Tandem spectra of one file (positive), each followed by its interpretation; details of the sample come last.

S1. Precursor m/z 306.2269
207.1381: 100% C13H19O2+ (loss of C2H13NO3), 225.1487: 52% C13H21O3+ (loss of C2H11NO2), 149.0962: 48% C10H13O+, 139.0390: 47% C7H7O3+, 101.0598: 38% C5H9O2+, 137.0598: 35% C8H9O2+, 243.1591: 32% C13H23O4+ (loss of C2H9NO), 243.0540: 24%, 99.0441: 23% C5H7O2+, 153.0911: 20% C9H13O2+
Likely formula C15H28O5 ([M+NH4]+, ion C15H32NO5+). It comes off at 1.9 min.

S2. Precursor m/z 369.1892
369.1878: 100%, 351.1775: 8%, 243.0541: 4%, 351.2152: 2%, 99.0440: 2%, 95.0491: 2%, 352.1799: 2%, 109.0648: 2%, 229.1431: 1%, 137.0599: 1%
Losses from the precursor: H2O to 351.1775. It comes off at 1.9 min.

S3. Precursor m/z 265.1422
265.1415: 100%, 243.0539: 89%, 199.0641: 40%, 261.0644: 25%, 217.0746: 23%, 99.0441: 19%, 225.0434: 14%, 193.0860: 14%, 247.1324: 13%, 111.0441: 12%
Ion formula C15H21O4+; adduct and structure open. A better scan would help confirm this. It comes off at 1.9 min.

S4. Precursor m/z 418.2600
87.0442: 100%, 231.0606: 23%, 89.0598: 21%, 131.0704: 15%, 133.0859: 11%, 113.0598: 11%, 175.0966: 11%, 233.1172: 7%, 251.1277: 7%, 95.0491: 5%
By mass alone: 89.0598 C4H9O2+, 87.0442 C4H7O2+. Commonly read as 89.0598 (polyethylene glycol unit), though other structures fit. Formula candidates: C24H36NO5+, score 0.26. It comes off at 1.9 min.

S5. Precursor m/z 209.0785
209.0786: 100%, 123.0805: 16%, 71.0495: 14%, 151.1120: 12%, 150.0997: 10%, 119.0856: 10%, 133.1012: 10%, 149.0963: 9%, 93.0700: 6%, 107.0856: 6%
By mass alone: 107.0856 C8H11+, 93.0700 C7H9+. It comes off at 1.9 min.

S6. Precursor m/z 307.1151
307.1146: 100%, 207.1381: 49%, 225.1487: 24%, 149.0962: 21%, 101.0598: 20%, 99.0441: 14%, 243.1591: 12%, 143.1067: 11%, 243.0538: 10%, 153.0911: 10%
Not annotated. It comes off at 1.9 min.

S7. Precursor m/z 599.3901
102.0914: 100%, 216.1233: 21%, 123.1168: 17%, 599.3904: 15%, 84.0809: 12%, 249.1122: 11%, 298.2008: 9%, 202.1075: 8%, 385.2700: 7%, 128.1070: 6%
By mass alone: 123.1168 C9H15+, 84.0809 C5H10N+. Formula candidates: C31H55N2O9+, score 0.12. It comes off at 1.9 min.

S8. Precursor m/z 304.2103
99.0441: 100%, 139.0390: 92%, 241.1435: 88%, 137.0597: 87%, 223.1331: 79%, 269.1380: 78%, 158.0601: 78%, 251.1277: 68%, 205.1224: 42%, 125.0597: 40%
Not annotated. It comes off at 1.9 min.

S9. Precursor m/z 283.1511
283.1512: 100% C13H24NaO5+ precursor, 265.1412: 33% C13H22NaO4+ (loss of H2O), 266.1446: 5%, 99.0441: 4% C5H7O2+, 247.1325: 2%, 95.0493: 2% C6H7O+, 205.1223: 2% C13H17O2+ (loss of H7NaO3), 109.0648: 1%, 123.0806: 1%, 165.0907: 1%
Likely formula C13H24O5 ([M+Na]+, ion C13H24NaO5+). It comes off at 1.9 min.

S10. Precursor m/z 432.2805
89.0598: 100% C4H9O2+, 133.0859: 62% C6H13O3+, 177.1122: 17% C8H17O4+, 415.2536: 11% C18H39O10+ (loss of NH3), 87.0442: 5% C4H7O2+, 134.0892: 4%, 90.0630: 4%
Likely Nonaethylene glycol, OCCOCCOCCOCCOCCOCCOCCOCCOCCO (C18H38O10, [M+NH4]+). Likely class: Organooxygen compounds. It comes off at 1.9 min.
Candidates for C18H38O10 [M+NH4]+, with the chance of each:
  Nonaethylene glycol, OCCOCCOCCOCCOCCOCCOCCOCCOCCO (0.88)
  not listed (0.12)

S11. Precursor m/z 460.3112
89.0598: 100% C4H9O2+, 133.0860: 80% C6H13O3+, 415.2539: 28% C18H39O10+ (loss of C2H7N), 177.1123: 25% C8H17O4+, 103.0390: 8% C4H7O3+, 460.3137: 8% C20H46NO10+ precursor, 87.0442: 7% C4H7O2+, 134.0892: 5%, 90.0629: 5%, 416.2588: 5%
Tentatively PEG-10EO, CCOCCOCCOCCOCCOCCOCCOCCOCCOCCO (C20H42O10, [M+NH4]+). Likely class: Organooxygen compounds. It comes off at 1.9 min.
Candidates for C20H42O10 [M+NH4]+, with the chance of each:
  PEG-10EO, CCOCCOCCOCCOCCOCCOCCOCCOCCOCCO (0.54)
  not listed (0.46)

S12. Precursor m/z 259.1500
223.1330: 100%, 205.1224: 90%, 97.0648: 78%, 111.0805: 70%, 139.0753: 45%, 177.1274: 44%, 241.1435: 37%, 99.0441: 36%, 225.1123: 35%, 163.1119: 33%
No confident match or formula. It comes off at 1.9 min.

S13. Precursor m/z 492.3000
87.0442: 100% C4H7O2+, 89.0598: 29% C4H9O2+, 133.0859: 18% C6H13O3+, 113.0597: 17% C6H9O2+, 205.0471: 16%, 131.0703: 13% C6H11O3+, 73.0287: 6% C3H5O2+, 95.0491: 6% C6H7O+, 175.0966: 6% C8H15O4+, 157.0861: 4% C8H13O3+
[M+NH4]+ of C20H42O12; a weak lead is OCCOCCOCCOCCOCCOOCCOCCOCCOCCOCCO or something close to it. Likely class: Organooxygen compounds. It comes off at 1.9 min.
Candidates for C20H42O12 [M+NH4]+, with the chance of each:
  OCCOCCOCCOCCOCCOOCCOCCOCCOCCOCCO (0.19)
  not listed (0.81)

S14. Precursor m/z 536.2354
87.0442: 100% C4H7O2+, 127.0390: 45% C6H7O3+, 213.1122: 43% C11H17O4+, 89.0598: 36% C4H9O2+, 137.0597: 36% C8H9O2+, 103.0390: 31% C4H7O3+, 85.0285: 27% C4H5O2+, 181.0495: 25% C9H9O4+, 145.0496: 24% C6H9O4+, 167.0703: 22% C9H11O3+
Likely formula C23H34O13 ([M+NH4]+, ion C23H38NO13+). It comes off at 1.9 min.

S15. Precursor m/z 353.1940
353.1938: 100% C17H30NaO6+ precursor, 209.1170: 3% C12H17O3+, 335.1833: 3% C17H28NaO5+ (loss of H2O), 283.1533: 2%, 95.0491: 2% C6H7O+, 99.0439: 1% C5H7O2+, 335.1462: 1%, 301.1644: 1% C15H25O6+ (loss of C2H5Na), 109.0646: 1% C7H9O+, 123.0437: 1% C7H7O2+
Ion formula probably C17H30NaO6+. A better scan would help confirm this. It comes off at 1.9 min.

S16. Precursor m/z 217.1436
97.1012: 100% C7H13+, 217.1436: 88% C11H21O4+ precursor, 125.0961: 72%, 55.0547: 58% C4H7+, 107.0856: 45% C8H11+, 79.0544: 37% C6H7+, 83.0857: 35% C6H11+, 153.0910: 30% C9H13O2+ (loss of C2H8O2), 57.0340: 30% C3H5O+, 81.0701: 26% C6H9+
Tentatively the lipid MG 8:0;O (C11H22O5, [M+H-H2O]+). It comes off at 1.9 min.

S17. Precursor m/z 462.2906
87.0442: 100% C4H7O2+, 89.0598: 27% C4H9O2+, 131.0703: 16% C6H11O3+, 113.0597: 16% C6H9O2+, 133.0859: 15% C6H13O3+, 95.0492: 6% C6H7O+, 137.0597: 6% C8H9O2+, 219.1224: 5% C10H19O5+, 175.0965: 5% C8H15O4+, 73.0287: 4% C3H5O2+
Likely formula C19H40O11 ([M+NH4]+, ion C19H44NO11+). Likely class: Organooxygen compounds. It comes off at 2.0 min.
Candidates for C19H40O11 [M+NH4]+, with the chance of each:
  COC(O)COCCOCCOCCOCCOCCOCCOCCOCCO (0.18)
  OCCOCCOCCOCCOCCOCCOCCOCCOCCOCO (0.05)
  not listed (0.77)

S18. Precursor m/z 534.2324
137.0598: 100% C8H9O2+, 271.0961: 31% C16H15O4+, 287.0797: 19% C15H13NO5+•, 161.0598: 15% C10H9O2+, 181.0496: 12% C9H9O4+, 315.1220: 9% C18H19O5+, 167.0704: 9% C9H11O3+, 297.1117: 9% C18H17O4+, 149.0598: 8% C9H9O2+, 285.1118: 8% C17H17O4+
Likely formula C27H32O10 ([M+NH4]+, ion C27H36NO10+). It comes off at 2.0 min.
Candidates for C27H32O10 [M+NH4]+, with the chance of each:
  COc1cc(C(O)C(CO)Oc2ccc(C(O)C(CO)c3ccc(O)c(OC)c3)cc2OC)ccc1O (0.18)
  not listed (0.82)

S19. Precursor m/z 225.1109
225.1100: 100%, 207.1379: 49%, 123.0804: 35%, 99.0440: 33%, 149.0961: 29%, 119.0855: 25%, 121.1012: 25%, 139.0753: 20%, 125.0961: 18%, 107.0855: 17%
By mass alone: 119.0855 C9H11+, 107.0855 C8H11+. It comes off at 2.0 min.

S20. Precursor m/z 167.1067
84.9598: 100%, 109.0648: 95% C7H9O+ (loss of C3H6O), 107.0855: 93% C8H11+ (loss of C2H4O2), 121.1011: 71%, 167.1065: 52% C10H15O2+ precursor, 123.0804: 49%, 85.0649: 47% C5H9O+ (loss of C5H6O), 149.0961: 47% C10H13O+ (loss of H2O), 125.0961: 38%, 93.0699: 36% C7H9+ (loss of C3H6O2)
Ion formula C10H15O2+; adduct and structure open. It comes off at 2.0 min.

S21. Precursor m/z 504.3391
89.0598: 100% C4H9O2+, 133.0860: 74% C6H13O3+, 131.0492: 43% C9H7O+, 181.0496: 27% C9H9O4+, 177.1122: 21% C8H17O4+, 151.0391: 19% C8H7O3+, 163.0755: 17% C10H11O2+, 287.0799: 16%, 459.2817: 14% C20H43O11+ (loss of C2H7N), 87.0441: 12% C4H7O2+
Likely formula C22H46O11 ([M+NH4]+, ion C22H50NO11+). Likely class: Organooxygen compounds. It comes off at 2.0 min.
Candidates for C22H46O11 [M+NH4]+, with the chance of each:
  CCOCCOCCOCCOCCOCCOCCOCCOCCOCCOCCO (0.09)
  OCCOCCOCCOCCOCCCCOCCOCCOCCOCCOCCO (0.06)
  not listed (0.85)

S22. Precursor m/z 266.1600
213.1120: 100% C11H17O4+ (loss of 2 H2O + NH3), 231.1218: 84% C11H19O5+ (loss of H2O + NH3), 175.0966: 65% C8H15O4+ (loss of C3H9NO2), 83.0856: 53% C6H11+, 157.0860: 41% C8H13O3+, 111.0804: 33% C7H11O+, 249.1116: 29%, 167.1067: 15% C10H15O2+ (loss of CH9NO4), 125.0597: 15% C7H9O2+, 99.0441: 15% C5H7O2+
Tentatively the lipid MG 8:1;O2 (C11H20O6, [M+NH4]+). It comes off at 2.0 min.

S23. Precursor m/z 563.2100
563.2123: 100% C26H36NaO12+ precursor, 167.0704: 79% C9H11O3+, 137.0597: 41% C8H9O2+, 87.0442: 36% C4H7O2+, 301.1064: 33%, 203.0523: 31% C6H12NaO6+, 204.0757: 22% C10H13NaO3+•, 89.0598: 17% C4H9O2+, 315.1220: 15%, 195.1014: 13% C11H15O3+
Ion formula probably C26H36NaO12+. It comes off at 2.0 min.

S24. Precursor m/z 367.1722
367.1724: 100% C17H28NaO7+ precursor, 189.1121: 7% C9H17O4+, 234.1237: 5%, 125.0961: 5%, 349.1624: 5% C17H26NaO6+ (loss of H2O), 99.0441: 5% C5H7O2+, 195.1016: 4% C11H15O3+, 309.1671: 3% C15H26NaO5+ (loss of C2H2O2), 171.1019: 3% C9H15O3+, 349.2005: 3%
Ion formula probably C17H28NaO7+. It comes off at 2.0 min.

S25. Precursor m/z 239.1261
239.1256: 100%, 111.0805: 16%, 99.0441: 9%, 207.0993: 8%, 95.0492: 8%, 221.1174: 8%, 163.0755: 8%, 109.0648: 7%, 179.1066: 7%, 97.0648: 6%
Losses from the precursor: CH4O to 207.0993. It comes off at 2.0 min.

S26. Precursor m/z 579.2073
167.0704: 100% C9H11O3+, 87.0442: 39% C4H7O2+, 181.0496: 24% C9H9O4+, 173.0599: 23% C11H9O2+, 89.0598: 15% C4H9O2+, 387.1442: 14% C21H23O7+, 579.2087: 12% C28H35O13+ precursor, 233.0810: 10% C13H13O4+, 417.1544: 10% C22H25O8+, 168.0738: 9%
Ion formula probably C28H35O13+. It comes off at 2.0 min.

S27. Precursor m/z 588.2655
211.0966: 100% C11H15O4+, 193.0860: 43% C11H13O3+, 212.0999: 11%, 163.0754: 11% C10H11O2+, 131.0492: 6% C9H7O+, 167.0703: 6% C9H11O3+, 179.0704: 5% C10H11O3+, 194.0894: 5%, 165.0912: 4%, 133.0648: 3%
[M+NH4]+ of C27H38O13; a weak lead is COc1cc(C(O)C(CO)Oc2c(OC)cc(CCCO)cc2OC)ccc1OC1OC(CO)C(O)C(O)C1O or something close to it. Likely class: Lignan glycosides. It comes off at 2.0 min.

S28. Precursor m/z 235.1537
125.0961: 100%, 97.1012: 93% C7H13+, 217.1435: 47% C11H21O4+ (loss of H2O), 55.0547: 32% C4H7+, 83.0857: 32% C6H11+, 107.0855: 31% C8H11+, 143.1067: 30% C8H15O2+ (loss of C3H8O3), 79.0544: 19% C6H7+, 81.0701: 11% C6H9+, 126.0994: 9%
Tentatively the lipid MG 8:0;O (C11H22O5, [M+H]+). It comes off at 2.0 min.

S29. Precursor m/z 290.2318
209.1538: 100% C13H21O2+ (loss of C2H11NO2), 237.1122: 100%, 255.1224: 84%, 195.1016: 62%, 99.0442: 56% C5H7O2+, 123.0805: 46%, 141.0910: 33% C8H13O2+, 111.0805: 32% C7H11O+, 127.0754: 29% C7H11O2+, 153.0912: 28% C9H13O2+
Ion formula probably C15H32NO4+. It comes off at 2.0 min.

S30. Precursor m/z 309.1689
173.1174: 100% C9H17O3+, 309.1671: 93% C15H26NaO5+ precursor, 275.1487: 64%, 155.1067: 49% C9H15O2+, 109.1013: 45% C8H13+, 291.1579: 14% C15H24NaO4+ (loss of H2O), 99.0441: 14% C5H7O2+, 109.0649: 13% C7H9O+, 67.0546: 13% C5H7+, 123.0805: 12%
Ion formula probably C15H26NaO5+. It comes off at 2.1 min.

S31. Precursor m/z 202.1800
143.1066: 100% C8H15O2+ (loss of C3H9N), 167.1066: 27%, 202.1800: 17% C11H24NO2+ precursor, 137.0960: 11%, 119.0855: 10%, 144.1100: 9%, 149.0961: 9%, 137.0597: 9%, 107.0855: 8% C8H11+ (loss of C3H13NO2), 109.0648: 7% C7H9O+ (loss of C4H15NO)
Tentatively Hexanoylcholine, CCCCCC(=O)OCC[N+](C)(C)C (C11H24NO2, [M]+). Likely class: Organonitrogen compounds. It comes off at 2.1 min.
Candidates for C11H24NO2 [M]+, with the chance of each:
  Hexanoylcholine, CCCCCC(=O)OCC[N+](C)(C)C (0.60)
  not listed (0.40)

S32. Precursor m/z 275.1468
99.0441: 100% C5H7O2+, 125.0961: 86%, 107.0855: 34% C8H11+, 143.1067: 28% C8H15O2+, 241.1434: 28%, 173.1173: 27% C9H17O3+, 109.1012: 26% C8H13+, 181.0859: 19% C10H13O3+ (loss of C3H10O3), 155.1066: 16% C9H15O2+, 275.1481: 13% C13H23O6+ precursor
Likely formula C13H22O6 ([M+H]+, ion C13H23O6+). It comes off at 2.1 min.

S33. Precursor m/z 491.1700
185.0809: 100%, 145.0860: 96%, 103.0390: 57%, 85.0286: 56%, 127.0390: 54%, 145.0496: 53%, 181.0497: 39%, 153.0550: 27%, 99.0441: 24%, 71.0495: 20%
By mass alone: 103.0390 C4H7O3+, 85.0286 C4H5O2+. It comes off at 2.1 min.

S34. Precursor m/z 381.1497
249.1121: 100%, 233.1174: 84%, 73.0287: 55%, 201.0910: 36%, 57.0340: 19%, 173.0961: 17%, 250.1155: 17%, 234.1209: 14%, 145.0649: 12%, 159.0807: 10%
By mass alone: 73.0287 C3H5O2+, 57.0340 C3H5O+. It comes off at 2.1 min.

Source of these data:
Sample origin: Homo sapiens
Mass spectrometer: Q Exactive
Extract: ethanol-water (9:1)
Time: day 1
Material: arm skin swab
Method: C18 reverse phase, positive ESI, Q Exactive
Tags: SEED, untargeted metabolomics, fecal
